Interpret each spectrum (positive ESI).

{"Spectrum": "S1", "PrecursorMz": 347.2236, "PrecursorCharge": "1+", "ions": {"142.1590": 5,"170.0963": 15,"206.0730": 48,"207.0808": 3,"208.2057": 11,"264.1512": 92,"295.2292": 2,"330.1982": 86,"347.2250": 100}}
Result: Best ion formula, uncertain: C21H32ClN2+. Retention time: 19.3 min.
Fragment ions: 142.1590: C9H20N+; 170.0963: C12H12N+; 206.0730: C12H13ClN+; 208.2057: C14H26N+; 264.1512: C16H23ClN+; 330.1982: C21H29ClN+; 347.2250: C21H32ClN2+ precursor

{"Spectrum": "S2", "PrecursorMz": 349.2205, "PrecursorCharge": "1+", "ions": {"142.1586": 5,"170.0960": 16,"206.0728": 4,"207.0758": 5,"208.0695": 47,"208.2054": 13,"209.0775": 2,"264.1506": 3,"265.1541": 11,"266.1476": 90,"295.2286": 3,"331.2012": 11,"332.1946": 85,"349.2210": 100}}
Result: Precursor loses NH3 to 332.1946. Low-mass fragments fit 142.1586 C9H20N+. Tentative formulas, best first: C16H30N4NaO3+, score 0.24. Retention time: 19.4 min.

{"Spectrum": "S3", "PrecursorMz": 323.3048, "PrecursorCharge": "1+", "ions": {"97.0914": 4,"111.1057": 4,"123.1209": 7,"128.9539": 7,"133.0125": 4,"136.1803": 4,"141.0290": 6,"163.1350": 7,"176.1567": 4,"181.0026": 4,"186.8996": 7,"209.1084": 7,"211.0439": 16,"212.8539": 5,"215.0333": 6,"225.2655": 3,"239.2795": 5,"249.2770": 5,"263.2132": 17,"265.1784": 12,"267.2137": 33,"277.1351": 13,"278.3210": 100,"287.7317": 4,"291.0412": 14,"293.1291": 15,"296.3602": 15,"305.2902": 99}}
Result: Best ion formula, uncertain: C20H39N2O+. A better scan would help confirm this. Some main peaks are unassigned, so the spectrum may be mixed. Retention time: 19.5 min.

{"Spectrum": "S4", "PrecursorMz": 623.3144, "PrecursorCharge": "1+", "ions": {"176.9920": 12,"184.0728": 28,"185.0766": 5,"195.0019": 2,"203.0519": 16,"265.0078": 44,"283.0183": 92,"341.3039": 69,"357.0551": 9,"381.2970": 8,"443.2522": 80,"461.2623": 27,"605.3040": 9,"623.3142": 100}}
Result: Precursor loses C6H10O5 to 461.2623, C6H12O6 to 443.2522. Tentative formulas, best first: C27H53NaO12P+, score 0.77. Top candidate: [M+Na]+ of C27H53O12P. Under C27H53NaO12P+: fragments: 605.3040 C27H51NaO11P+, 461.2623 C21H43NaO7P+, 443.2522 C21H41NaO6P+, 381.2970 C21H42NaO4+, 357.0551 C9H19NaO11P+, 341.3039 C21H41O3+, 283.0183 C6H13NaO9P+, 265.0078 C6H11NaO8P+, 203.0519 C6H12NaO6+, 176.9920 C3H7NaO5P+. Retention time: 19.5 min.

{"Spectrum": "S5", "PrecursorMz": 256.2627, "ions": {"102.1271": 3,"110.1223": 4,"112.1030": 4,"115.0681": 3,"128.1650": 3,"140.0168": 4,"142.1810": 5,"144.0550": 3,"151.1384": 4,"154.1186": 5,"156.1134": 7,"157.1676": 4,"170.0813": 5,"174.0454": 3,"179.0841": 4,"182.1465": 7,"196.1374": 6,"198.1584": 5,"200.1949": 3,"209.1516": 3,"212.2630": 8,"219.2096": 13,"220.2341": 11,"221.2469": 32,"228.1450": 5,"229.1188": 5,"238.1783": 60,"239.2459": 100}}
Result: Best ion formula, uncertain: C16H34NO+. Some main peaks are unassigned, so the spectrum may be mixed. Retention time: 19.6 min.

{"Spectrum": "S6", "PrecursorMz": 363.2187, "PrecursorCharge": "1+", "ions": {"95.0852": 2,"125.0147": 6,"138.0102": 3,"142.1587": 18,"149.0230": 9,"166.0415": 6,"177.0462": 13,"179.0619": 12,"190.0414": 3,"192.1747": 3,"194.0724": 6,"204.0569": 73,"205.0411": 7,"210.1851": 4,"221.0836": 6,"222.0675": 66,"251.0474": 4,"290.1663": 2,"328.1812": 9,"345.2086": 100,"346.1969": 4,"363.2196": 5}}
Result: C21H32ClN2O+; most likely C21H31ClN2O as [M+H]+. No structure assigned. Retention time: 19.7 min.
Fragment ions: 125.0147: C7H6Cl+; 142.1587: C9H20N+; 166.0415: C9H9ClN+; 177.0462: C11H10Cl+; 179.0619: C11H12Cl+; 194.0724: C11H13ClN+; 204.0569: C12H11ClN+; 205.0411: C12H10ClO+; 221.0836: C12H14ClN2+; 222.0675: C12H13ClNO+; 328.1812: C21H27ClN+; 345.2086: C21H30ClN2+; 363.2196: C21H32ClN2O+ precursor

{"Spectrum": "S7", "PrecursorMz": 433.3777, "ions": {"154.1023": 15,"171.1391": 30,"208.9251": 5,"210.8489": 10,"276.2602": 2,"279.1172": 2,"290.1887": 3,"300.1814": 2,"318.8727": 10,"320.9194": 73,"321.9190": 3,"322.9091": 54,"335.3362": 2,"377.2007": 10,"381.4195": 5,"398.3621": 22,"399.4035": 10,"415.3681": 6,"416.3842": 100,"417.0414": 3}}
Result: Best ion formula, uncertain: C27H49N2O2+. A better scan would help confirm this. Some main peaks are unassigned, so the spectrum may be mixed. Retention time: 19.7 min.

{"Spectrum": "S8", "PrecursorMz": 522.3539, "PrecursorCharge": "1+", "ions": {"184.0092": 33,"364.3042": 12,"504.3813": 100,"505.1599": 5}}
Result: The ion is C26H53NO7P+. A better scan would help confirm this. Some main peaks are unassigned, so the spectrum may be mixed. Retention time: 19.9 min.

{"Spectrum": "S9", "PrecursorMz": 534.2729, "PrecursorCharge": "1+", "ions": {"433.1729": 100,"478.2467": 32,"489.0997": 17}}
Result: Best ion formula, uncertain: C34H36N3O3+. A better scan would help confirm this. Some main peaks are unassigned, so the spectrum may be mixed. Retention time: 20.0 min.

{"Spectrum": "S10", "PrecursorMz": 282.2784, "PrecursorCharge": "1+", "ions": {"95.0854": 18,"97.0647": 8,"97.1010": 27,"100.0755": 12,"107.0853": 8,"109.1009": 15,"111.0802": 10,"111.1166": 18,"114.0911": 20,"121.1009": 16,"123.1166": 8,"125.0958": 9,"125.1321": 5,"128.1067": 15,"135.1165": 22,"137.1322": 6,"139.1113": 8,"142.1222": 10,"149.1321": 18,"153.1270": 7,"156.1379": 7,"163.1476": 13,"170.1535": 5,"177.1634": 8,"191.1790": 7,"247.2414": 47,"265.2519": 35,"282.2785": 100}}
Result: Tentatively the lipid FA 18:1 amide (C18H35NO, [M+H]+). Retention time: 20.0 min.
Fragment ions: 95.0854: C7H11+; 97.0647: C6H9O+; 97.1010: C7H13+; 100.0755: C5H10NO+; 107.0853: C8H11+; 109.1009: C8H13+; 111.0802: C7H11O+; 111.1166: C8H15+; 114.0911: C6H12NO+; 121.1009: C9H13+; 123.1166: C9H15+; 125.0958: C8H13O+; 125.1321: C9H17+; 128.1067: C7H14NO+; 135.1165: C10H15+; 137.1322: C10H17+; 139.1113: C9H15O+; 142.1222: C8H16NO+; 149.1321: C11H17+; 153.1270: C10H17O+; 156.1379: C9H18NO+; 170.1535: C10H20NO+; 247.2414: C18H31+; 265.2519: C18H33O+; 282.2785: C18H36NO+ precursor

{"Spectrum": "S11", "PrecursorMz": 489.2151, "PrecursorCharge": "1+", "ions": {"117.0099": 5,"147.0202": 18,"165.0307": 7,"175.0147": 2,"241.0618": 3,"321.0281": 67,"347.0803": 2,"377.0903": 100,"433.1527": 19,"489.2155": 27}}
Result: Precursor loses C4H8 to 433.1527. Tentative formulas, best first: C23H39O7P2+, score 0.28. Retention time: 20.1 min.

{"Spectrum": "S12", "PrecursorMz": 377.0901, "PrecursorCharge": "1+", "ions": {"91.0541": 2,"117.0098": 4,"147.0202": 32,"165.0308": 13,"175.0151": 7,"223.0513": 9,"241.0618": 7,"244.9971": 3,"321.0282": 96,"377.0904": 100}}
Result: Reads as metal adduct ion. Retention time: 20.1 min.

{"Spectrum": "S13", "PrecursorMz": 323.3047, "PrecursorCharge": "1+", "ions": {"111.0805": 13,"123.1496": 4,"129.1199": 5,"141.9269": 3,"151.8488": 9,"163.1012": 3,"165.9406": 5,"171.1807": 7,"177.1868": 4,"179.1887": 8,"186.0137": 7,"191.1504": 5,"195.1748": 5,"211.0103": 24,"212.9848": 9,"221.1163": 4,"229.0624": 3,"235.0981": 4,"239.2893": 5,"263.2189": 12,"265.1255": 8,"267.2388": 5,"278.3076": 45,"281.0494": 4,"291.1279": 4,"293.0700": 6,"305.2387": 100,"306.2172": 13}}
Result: The ion is C20H39N2O+. A better scan would help confirm this. Some main peaks are unassigned, so the spectrum may be mixed. Retention time: 20.5 min.

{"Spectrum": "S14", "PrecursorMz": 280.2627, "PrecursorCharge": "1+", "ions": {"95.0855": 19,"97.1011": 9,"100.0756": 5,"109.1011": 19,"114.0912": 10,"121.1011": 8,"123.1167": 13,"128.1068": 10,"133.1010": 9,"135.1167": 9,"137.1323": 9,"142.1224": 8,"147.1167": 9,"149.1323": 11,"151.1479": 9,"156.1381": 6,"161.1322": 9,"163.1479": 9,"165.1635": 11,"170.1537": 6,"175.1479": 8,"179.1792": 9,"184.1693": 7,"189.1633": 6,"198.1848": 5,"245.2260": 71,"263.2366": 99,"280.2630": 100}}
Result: Tentatively the lipid FA 18:2 amide (C18H33NO, [M+H]+). Retention time: 20.6 min.
Fragment ions: 95.0855: C7H11+; 97.1011: C7H13+; 100.0756: C5H10NO+; 109.1011: C8H13+; 114.0912: C6H12NO+; 121.1011: C9H13+; 123.1167: C9H15+; 128.1068: C7H14NO+; 133.1010: C10H13+; 135.1167: C10H15+; 137.1323: C10H17+; 142.1224: C8H16NO+; 147.1167: C11H15+; 149.1323: C11H17+; 151.1479: C11H19+; 156.1381: C9H18NO+; 163.1479: C12H19+; 165.1635: C12H21+; 170.1537: C10H20NO+; 179.1792: C13H23+; 184.1693: C11H22NO+; 198.1848: C12H24NO+; 245.2260: C18H29+; 263.2366: C18H31O+; 280.2630: C18H34NO+ precursor

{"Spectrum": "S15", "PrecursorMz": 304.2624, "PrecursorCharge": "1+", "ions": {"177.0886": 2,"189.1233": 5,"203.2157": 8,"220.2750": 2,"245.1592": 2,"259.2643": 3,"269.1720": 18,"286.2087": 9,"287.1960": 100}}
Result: The ion is C20H34NO+. A better scan would help confirm this. Some main peaks are unassigned, so the spectrum may be mixed. Retention time: 20.7 min.

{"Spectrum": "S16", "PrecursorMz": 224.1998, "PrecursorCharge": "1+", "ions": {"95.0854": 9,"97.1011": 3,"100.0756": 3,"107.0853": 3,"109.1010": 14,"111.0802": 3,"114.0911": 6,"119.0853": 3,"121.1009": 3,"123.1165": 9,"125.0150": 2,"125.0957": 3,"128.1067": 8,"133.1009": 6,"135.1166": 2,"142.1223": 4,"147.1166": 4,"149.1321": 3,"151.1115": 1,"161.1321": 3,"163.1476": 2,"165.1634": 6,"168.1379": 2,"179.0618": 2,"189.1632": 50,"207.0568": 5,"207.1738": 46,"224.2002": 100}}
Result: Tentatively the lipid FA 14:2 amide (C14H25NO, [M+H]+). Retention time: 20.8 min.
Fragment ions: 95.0854: C7H11+; 97.1011: C7H13+; 100.0756: C5H10NO+; 107.0853: C8H11+; 109.1010: C8H13+; 111.0802: C7H11O+; 114.0911: C6H12NO+; 119.0853: C9H11+; 121.1009: C9H13+; 123.1165: C9H15+; 125.0957: C8H13O+; 128.1067: C7H14NO+; 135.1166: C10H15+; 142.1223: C8H16NO+; 147.1166: C11H15+; 149.1321: C11H17+; 161.1321: C12H17+; 163.1476: C12H19+; 165.1634: C12H21+; 189.1632: C14H21+; 207.1738: C14H23O+; 224.2002: C14H26NO+ precursor

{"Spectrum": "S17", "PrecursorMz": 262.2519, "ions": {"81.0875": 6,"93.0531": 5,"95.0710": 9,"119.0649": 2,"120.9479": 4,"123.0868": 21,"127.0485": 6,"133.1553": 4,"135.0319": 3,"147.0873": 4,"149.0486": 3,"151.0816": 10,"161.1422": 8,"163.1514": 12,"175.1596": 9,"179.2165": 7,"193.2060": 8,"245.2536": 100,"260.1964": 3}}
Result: Best ion formula, uncertain: C18H32N+. Another ion of the same compound would help confirm this. Some main peaks are unassigned, so the spectrum may be mixed. Retention time: 20.9 min.

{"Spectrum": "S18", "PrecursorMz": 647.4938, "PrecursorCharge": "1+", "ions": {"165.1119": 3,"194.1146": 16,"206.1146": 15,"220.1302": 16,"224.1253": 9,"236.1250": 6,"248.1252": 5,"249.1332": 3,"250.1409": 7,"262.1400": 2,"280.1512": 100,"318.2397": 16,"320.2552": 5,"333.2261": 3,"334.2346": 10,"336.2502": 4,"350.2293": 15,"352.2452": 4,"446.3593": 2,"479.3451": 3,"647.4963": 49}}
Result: Best ion formula, uncertain: C36H68N2NaO6+. A better scan would help confirm this. Retention time: 20.9 min.
Fragment ions: 194.1146: C9H17NNaO2+; 206.1146: C10H17NNaO2+; 220.1302: C11H19NNaO2+; 224.1253: C10H19NNaO3+; 236.1250: C11H19NNaO3+; 248.1252: C12H19NNaO3+; 250.1409: C12H21NNaO3+; 280.1512: C13H23NNaO4+; 318.2397: C18H33NNaO2+; 320.2552: C18H35NNaO2+; 334.2346: C18H33NNaO3+; 350.2293: C18H33NNaO4+; 352.2452: C18H35NNaO4+; 647.4963: C36H68N2NaO6+ precursor

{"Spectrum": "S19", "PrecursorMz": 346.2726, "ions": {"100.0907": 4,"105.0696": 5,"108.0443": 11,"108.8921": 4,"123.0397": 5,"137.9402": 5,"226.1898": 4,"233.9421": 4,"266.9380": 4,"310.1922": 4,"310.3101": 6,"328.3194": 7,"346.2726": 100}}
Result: Best ion formula, uncertain: C22H36NO2+. Retention time: 21.0 min.

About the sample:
Species: Mus musculus
MS platform: LTQ Orbitrap Velos
Run details: method: LC-MS/MS lipidomics, positive mode, C18 150 mm; strain: C57BL/6J; treatment: West Nile virus E218A mutant; time: 4 days; material: brain cortex; extract: MPLEx chloroform/methanol, lipid phase
Data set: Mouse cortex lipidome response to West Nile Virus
